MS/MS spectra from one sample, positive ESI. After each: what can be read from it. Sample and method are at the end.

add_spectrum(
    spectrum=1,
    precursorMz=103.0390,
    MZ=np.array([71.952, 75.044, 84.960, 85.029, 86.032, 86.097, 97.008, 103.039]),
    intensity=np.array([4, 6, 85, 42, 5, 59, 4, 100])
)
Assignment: Losses from the precursor: H2O to 85.029. Low-mass fragments fit 85.029 C4H5O2+, 75.044 C3H7O2+. No confident formula. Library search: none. Retention time: 372 s.

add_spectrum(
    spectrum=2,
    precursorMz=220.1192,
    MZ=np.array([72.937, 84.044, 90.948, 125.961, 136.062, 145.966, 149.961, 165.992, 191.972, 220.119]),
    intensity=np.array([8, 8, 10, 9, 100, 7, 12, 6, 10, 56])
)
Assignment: [M+H]+ of C10H13N5O; probably Zeatin, CC(=CCNc1nc[nH]c2ncnc1-2)CO or a near isomer. Retention time: 355 s.
Peaks:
  84.044 = C4H6NO+
  136.062 = C5H6N5+
  220.119 = precursor
Chance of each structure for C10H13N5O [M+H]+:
  Zeatin, CC(=CCNc1nc[nH]c2ncnc1-2)CO, p=0.36
  CC(C)CC(=O)Nc1ncnc2[nH]cnc12 (in silico), p=0.05
  CC(=O)CC(C)n1cnc2c(N)ncnc21 (in silico), p=0.04
  none of these, p=0.55

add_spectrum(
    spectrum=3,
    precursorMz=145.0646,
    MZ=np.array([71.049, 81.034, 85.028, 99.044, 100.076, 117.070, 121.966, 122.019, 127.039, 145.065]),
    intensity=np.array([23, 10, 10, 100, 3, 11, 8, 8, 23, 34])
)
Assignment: Composition C10H9O+; not identified further. A better scan would help confirm this. Some main peaks are unassigned, so the spectrum may be mixed. Retention time: 369 s.

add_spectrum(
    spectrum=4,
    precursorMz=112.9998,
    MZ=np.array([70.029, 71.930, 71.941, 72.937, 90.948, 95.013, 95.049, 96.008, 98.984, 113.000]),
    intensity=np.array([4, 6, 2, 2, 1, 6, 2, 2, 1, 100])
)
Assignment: No confident formula. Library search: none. Retention time: 373 s.

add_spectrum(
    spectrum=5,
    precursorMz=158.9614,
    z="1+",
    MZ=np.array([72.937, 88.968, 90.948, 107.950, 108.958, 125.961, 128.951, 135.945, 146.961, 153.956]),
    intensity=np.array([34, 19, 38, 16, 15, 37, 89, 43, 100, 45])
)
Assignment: Likely inorganic or metal-containing ion. Retention time: 348 s.

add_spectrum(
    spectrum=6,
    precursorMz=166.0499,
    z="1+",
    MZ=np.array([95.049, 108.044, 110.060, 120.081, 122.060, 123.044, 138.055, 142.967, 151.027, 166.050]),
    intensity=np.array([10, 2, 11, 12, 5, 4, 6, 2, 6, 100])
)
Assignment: C8H8NO3+; most likely C8H7NO3 as [M+H]+. No structure assigned. Retention time: 347 s.
Peaks:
  95.049 = C6H7O+
  108.044 = C6H6NO+
  110.060 = C6H8NO+
  122.060 = C7H8NO+
  123.044 = C7H7O2+
  138.055 = C7H8NO2+
  151.027 = C7H5NO3+•
  166.050 = precursor
Chance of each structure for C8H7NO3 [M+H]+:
  Coixol, COc1ccc2nc(O)oc2c1, p=0.46
  5-methoxy-3H-1,3-benzoxazol-2-one, COc1ccc2oc(=O)[nH]c2c1, p=0.11
  none of these, p=0.43

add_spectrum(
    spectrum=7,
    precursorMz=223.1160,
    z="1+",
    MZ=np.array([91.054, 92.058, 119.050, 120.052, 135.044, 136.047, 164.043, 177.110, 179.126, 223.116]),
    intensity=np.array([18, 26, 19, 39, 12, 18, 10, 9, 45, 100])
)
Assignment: Composition C12H16NO3+; not identified further. What was isolated is the M+1 isotope of that ion. Retention time: 394 s.

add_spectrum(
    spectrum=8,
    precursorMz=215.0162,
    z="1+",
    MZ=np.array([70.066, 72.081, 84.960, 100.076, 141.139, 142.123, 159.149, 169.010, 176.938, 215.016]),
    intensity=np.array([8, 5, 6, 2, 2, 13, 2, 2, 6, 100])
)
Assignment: Losses from the precursor: CH2O2 to 169.010. No confident formula. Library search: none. Retention time: 395 s.

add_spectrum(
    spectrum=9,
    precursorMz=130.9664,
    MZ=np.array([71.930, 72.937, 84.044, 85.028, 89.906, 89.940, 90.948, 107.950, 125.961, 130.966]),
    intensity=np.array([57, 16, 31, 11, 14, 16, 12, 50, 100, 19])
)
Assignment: Likely inorganic or metal-containing ion. Retention time: 387 s.

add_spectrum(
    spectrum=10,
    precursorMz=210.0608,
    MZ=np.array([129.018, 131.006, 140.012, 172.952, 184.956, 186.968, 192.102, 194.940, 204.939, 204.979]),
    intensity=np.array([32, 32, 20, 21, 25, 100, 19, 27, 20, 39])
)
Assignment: Composition C6H12NO7+; not identified further. A better scan would help confirm this. Retention time: 350 s.

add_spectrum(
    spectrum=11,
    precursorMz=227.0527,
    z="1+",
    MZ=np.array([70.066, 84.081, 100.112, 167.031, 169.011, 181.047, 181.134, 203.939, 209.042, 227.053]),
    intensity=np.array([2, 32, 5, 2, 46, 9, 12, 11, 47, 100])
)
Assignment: Losses from the precursor: H2O to 209.042, CH2O2 to 181.047. No confident formula. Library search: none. Retention time: 338 s.

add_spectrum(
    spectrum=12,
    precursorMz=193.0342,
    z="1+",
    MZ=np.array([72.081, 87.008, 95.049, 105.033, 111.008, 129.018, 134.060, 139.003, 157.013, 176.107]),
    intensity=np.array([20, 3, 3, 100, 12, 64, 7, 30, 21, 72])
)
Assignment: Composition C6H9O7+; not identified further. Some main peaks are unassigned, so the spectrum may be mixed. Retention time: 333 s.

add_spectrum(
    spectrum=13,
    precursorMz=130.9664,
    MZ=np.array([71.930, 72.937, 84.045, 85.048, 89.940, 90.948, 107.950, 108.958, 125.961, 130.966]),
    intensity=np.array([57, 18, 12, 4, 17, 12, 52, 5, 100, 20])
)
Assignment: Likely inorganic or metal-containing ion. Retention time: 345 s.

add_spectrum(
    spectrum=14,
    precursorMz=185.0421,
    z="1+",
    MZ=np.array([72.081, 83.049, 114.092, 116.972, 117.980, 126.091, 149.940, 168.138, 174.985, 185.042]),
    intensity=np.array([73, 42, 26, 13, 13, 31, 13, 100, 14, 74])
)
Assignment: Low-mass fragments fit 83.049 C5H7O+. No confident formula. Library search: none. Retention time: 389 s.

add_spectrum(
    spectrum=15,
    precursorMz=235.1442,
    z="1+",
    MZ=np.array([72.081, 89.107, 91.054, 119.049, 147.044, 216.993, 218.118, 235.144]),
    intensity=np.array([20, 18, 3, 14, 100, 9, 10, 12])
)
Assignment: [M+H]+ of C13H18N2O2; probably Coumaroyl putrescin, NCCCCNC(=O)C=Cc1ccc(O)cc1 or a near isomer. Likely class: Cinnamic acids and derivatives. Retention time: 346 s.
Peaks:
  72.081 = C4H10N+
  89.107 = C4H13N2+
  119.049 = C8H7O+
  147.044 = C9H7O2+
  218.118 = C13H16NO2+
  235.144 = precursor
Chance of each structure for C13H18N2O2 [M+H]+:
  Coumaroyl putrescin, NCCCCNC(=O)C=Cc1ccc(O)cc1, p=0.45
  none of these, p=0.55

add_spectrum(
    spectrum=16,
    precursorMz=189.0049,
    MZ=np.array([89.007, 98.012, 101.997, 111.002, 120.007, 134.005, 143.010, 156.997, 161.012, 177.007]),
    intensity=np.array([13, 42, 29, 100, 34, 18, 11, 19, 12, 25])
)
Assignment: No confident formula. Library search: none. Retention time: 337 s.

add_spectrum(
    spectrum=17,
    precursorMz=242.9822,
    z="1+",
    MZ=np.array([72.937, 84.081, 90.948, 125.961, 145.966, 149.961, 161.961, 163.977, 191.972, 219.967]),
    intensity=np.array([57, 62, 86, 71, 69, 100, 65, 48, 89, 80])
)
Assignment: Likely inorganic or metal-containing ion. Retention time: 393 s.

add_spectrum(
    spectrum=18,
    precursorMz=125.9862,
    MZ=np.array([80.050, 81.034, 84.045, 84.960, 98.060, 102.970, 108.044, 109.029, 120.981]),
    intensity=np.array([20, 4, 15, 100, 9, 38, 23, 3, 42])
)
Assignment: Reads as calcium adduct ion (CaC3H4NO2+). Retention time: 353 s.

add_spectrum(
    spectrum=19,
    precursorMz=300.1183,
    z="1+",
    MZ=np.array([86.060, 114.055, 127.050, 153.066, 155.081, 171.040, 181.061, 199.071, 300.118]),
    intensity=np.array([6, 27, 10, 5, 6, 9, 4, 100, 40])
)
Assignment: C12H18N3O6+; most likely C12H17N3O6 as [M+H]+. No structure assigned. Likely class: Carboxylic acids and derivatives. Retention time: 349 s.
Peaks:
  86.060 = C4H8NO+
  114.055 = C5H8NO2+
  127.050 = C5H7N2O2+
  153.066 = C7H9N2O2+
  155.081 = C7H11N2O2+
  171.040 = C6H7N2O4+
  199.071 = C8H11N2O4+
  300.118 = precursor

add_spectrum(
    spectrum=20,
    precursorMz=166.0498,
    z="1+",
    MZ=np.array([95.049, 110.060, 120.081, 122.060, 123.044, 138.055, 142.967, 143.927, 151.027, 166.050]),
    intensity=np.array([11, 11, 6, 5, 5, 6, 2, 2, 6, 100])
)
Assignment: C8H8NO3+; most likely C8H7NO3 as [M+H]+. No structure assigned. Retention time: 395 s.
Peaks:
  95.049 = C6H7O+
  110.060 = C6H8NO+
  122.060 = C7H8NO+
  123.044 = C7H7O2+
  138.055 = C7H8NO2+
  151.027 = C7H5NO3+•
  166.050 = precursor
Chance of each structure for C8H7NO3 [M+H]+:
  Coixol, COc1ccc2nc(O)oc2c1, p=0.45
  5-methoxy-3H-1,3-benzoxazol-2-one, COc1ccc2oc(=O)[nH]c2c1, p=0.11
  none of these, p=0.44

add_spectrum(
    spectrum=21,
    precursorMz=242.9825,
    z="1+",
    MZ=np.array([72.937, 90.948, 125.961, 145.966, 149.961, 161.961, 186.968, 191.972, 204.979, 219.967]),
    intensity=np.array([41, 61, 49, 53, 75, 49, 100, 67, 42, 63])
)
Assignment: Likely inorganic or metal-containing ion. Retention time: 349 s.

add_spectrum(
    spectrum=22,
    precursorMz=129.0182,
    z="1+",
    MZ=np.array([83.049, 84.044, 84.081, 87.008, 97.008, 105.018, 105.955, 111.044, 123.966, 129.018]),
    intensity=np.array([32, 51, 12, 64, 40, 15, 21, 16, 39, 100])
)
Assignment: Losses from the precursor: C2H2O to 87.008. Low-mass fragments fit 87.008 C3H3O3+. No confident formula. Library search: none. Retention time: 341 s.

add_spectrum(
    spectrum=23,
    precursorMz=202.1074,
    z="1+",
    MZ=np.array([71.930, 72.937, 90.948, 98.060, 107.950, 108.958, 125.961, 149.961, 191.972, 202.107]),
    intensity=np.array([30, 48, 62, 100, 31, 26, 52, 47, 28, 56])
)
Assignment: Composition C9H16NO4+; not identified further. Some main peaks are unassigned, so the spectrum may be mixed. Retention time: 340 s.

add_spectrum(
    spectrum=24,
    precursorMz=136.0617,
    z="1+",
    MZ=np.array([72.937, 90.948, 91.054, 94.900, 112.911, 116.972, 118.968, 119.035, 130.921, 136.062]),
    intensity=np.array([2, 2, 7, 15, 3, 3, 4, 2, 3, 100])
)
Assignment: Composition C5H6N5+; not identified further. Retention time: 364 s.

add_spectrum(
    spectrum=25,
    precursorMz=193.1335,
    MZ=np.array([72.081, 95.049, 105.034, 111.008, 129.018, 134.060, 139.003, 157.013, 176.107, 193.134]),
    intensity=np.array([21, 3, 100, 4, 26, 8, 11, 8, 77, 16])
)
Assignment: [M+H]+ of C11H16N2O, probably Aminobutyl benzamide, NCCCCNC(=O)c1ccccc1. Likely class: Benzene and substituted derivatives. Retention time: 344 s.
Peaks:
  72.081 = C4H10N+
  105.034 = C7H5O+ benzoyl
  134.060 = C8H8NO+
  176.107 = C11H14NO+
  193.134 = precursor
Chance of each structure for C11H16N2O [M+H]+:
  Aminobutyl benzamide, NCCCCNC(=O)c1ccccc1, p=0.75
  none of these, p=0.25

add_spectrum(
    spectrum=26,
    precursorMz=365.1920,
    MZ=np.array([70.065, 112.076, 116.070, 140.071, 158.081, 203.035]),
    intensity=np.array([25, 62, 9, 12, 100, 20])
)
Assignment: Ion formula probably C15H29N2O8+. Retention time: 389 s.
Peaks:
  70.065 = C4H8N+
  112.076 = C6H10NO+
  116.070 = C5H10NO2+
  140.071 = C7H10NO2+
  158.081 = C7H12NO3+

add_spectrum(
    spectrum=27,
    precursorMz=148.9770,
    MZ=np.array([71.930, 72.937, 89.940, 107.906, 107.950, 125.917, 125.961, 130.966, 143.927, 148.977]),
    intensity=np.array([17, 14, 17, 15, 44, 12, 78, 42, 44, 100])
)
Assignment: Likely inorganic or metal-containing ion. Retention time: 393 s.

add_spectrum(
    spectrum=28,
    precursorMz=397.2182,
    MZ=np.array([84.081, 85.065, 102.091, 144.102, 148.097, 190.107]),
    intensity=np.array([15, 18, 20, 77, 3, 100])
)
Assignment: Low-mass fragments fit 144.102 C7H14NO2+, 102.091 C5H12NO+, 85.065 C5H9O+, 84.081 C5H10N+. Candidate ion formulas, none certain: C16H33N2O9+, score 0.45. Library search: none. Retention time: 378 s.

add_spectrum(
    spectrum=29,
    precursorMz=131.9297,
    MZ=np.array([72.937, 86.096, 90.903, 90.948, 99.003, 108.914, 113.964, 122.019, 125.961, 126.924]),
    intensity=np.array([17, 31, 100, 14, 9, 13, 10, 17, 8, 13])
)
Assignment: Likely inorganic or metal-containing ion. Retention time: 392 s.

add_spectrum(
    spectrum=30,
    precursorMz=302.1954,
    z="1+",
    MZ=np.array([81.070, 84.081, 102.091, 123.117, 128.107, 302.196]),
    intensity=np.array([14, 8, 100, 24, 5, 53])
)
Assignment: [M+H]+ of C15H27NO5; best candidate, uncertain: CC1(C)CC(OC(=O)CCC(=O)O)CC(C)(C)N1CCO. Retention time: 374 s.
Peaks:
  81.070 = C6H9+
  84.081 = C5H10N+
  102.091 = C5H12NO+
  123.117 = C9H15+
  128.107 = C7H14NO+
  302.196 = precursor
Chance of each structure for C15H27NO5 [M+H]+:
  CC1(C)CC(OC(=O)CCC(=O)O)CC(C)(C)N1CCO, p=0.66
  CC1(C)CC(O)CC(C)(C)N1CCOC(=O)CCC(=O)O, p=0.05
  CCON1C(C)(C)CC(OC(=O)CCC(=O)O)CC1(C)C, p=0.04
  CC(O)N1C(C)(C)CC(OC(=O)CCC(=O)O)CC1(C)C, p=0.03
  none of these, p=0.22

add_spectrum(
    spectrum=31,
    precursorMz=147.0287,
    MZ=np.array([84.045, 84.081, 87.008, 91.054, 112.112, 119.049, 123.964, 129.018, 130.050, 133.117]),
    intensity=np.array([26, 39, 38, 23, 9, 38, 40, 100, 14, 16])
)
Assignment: Losses from the precursor: H2O to 129.018, C2H4O2 to 87.008. Low-mass fragments fit 129.018 C5H5O4+, 87.008 C3H3O3+, 84.045 C4H6NO+. No confident formula. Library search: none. Retention time: 336 s.

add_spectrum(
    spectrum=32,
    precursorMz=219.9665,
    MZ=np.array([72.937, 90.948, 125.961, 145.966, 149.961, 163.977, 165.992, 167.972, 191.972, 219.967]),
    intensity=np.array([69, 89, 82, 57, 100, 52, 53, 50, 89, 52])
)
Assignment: Likely inorganic or metal-containing ion. Retention time: 331 s.

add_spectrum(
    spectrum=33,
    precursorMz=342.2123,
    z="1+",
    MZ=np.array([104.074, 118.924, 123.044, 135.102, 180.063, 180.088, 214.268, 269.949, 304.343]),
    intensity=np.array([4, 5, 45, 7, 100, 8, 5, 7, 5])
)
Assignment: Low-mass fragments fit 135.102 C6H15O3+, 123.044 C7H7O2+. No confident formula. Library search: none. Retention time: 380 s.

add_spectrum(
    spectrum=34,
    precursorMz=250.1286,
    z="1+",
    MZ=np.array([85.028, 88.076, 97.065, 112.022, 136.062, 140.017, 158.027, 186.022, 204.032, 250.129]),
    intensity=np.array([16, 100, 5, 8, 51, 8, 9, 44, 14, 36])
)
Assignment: C11H16N5O2+; most likely C11H15N5O2 as [M+H]+. No structure assigned. A better scan would help confirm this. Retention time: 340 s.
Peaks:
  85.028 = C4H5O2+
  88.076 = C4H10NO+
  97.065 = C6H9O+
  136.062 = C5H6N5+
  250.129 = precursor

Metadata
Study organism: Solanum lycopersicum
Mass spectrometer: Q Exactive
Preparation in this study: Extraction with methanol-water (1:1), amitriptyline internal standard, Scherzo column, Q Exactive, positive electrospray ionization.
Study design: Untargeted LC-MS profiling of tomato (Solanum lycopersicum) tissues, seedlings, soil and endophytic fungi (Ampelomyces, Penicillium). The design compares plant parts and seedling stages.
Sample: method: Scherzo column, positive ESI, Q Exactive; extract: methanol-water (1:1)
Title: Tomato Endophyte Positive Mode
Keywords: Tomato, Endophyte
